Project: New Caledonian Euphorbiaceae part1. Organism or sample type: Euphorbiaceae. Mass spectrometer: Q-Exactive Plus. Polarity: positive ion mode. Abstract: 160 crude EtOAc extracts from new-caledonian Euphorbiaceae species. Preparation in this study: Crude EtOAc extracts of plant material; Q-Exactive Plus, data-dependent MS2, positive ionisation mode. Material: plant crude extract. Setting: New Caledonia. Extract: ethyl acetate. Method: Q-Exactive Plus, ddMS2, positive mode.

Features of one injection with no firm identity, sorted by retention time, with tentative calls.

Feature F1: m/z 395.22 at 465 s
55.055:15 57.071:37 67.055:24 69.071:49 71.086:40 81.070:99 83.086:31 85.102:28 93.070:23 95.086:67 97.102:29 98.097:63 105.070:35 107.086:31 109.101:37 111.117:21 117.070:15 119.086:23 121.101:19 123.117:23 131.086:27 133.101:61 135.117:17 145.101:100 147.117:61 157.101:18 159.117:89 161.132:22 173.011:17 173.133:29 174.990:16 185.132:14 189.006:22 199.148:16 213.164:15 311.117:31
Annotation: Low-mass fragments fit 173.133 C13H17+, 161.132 C12H17+, 159.117 C12H15+, 157.101 C12H13+, 147.117 C11H15+, 145.101 C11H13+, 135.117 C10H15+, 133.101 C10H13+, 131.086 C10H11+, 123.117 C9H15+, 119.086 C9H11+, 117.070 C9H9+, 111.117 C8H15+, 109.101 C8H13+, 107.086 C8H11+, 105.070 C8H9+, 98.097 C6H12N+, 97.102 C7H13+, 95.086 C7H11+, 93.070 C7H9+, 85.102 C6H13+, 83.086 C6H11+, 81.070 C6H9+, 71.086 C5H11+, 69.071 C5H9+, 67.055 C5H7+, 57.071 C4H9+, 55.055 C4H7+.

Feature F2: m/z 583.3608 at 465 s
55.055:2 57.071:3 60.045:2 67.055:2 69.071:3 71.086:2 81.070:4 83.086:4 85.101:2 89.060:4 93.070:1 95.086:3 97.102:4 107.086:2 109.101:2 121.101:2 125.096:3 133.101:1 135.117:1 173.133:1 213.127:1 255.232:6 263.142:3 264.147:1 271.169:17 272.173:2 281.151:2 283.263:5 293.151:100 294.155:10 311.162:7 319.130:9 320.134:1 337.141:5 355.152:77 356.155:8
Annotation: Not annotated.

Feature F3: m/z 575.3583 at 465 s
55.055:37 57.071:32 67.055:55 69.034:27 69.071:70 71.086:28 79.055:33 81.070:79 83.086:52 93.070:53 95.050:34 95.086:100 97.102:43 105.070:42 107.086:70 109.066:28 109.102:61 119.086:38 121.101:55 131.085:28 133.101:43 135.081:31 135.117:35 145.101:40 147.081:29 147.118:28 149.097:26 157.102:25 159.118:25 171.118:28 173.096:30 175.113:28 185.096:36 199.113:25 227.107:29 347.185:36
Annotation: Low-mass fragments fit 171.118 C13H15+, 159.118 C12H15+, 157.102 C12H13+, 149.097 C10H13O+, 147.118 C11H15+, 145.101 C11H13+, 135.117 C10H15+, 135.081 C9H11O+, 133.101 C10H13+, 131.085 C10H11+, 119.086 C9H11+, 109.102 C8H13+, 109.066 C7H9O+, 107.086 C8H11+, 105.070 C8H9+, 97.102 C7H13+, 95.086 C7H11+, 95.050 C6H7O+, 93.070 C7H9+, 83.086 C6H11+, 81.070 C6H9+, 79.055 C6H7+, 71.086 C5H11+, 69.071 C5H9+, 69.034 C4H5O+, 67.055 C5H7+, 57.071 C4H9+, 55.055 C4H7+.
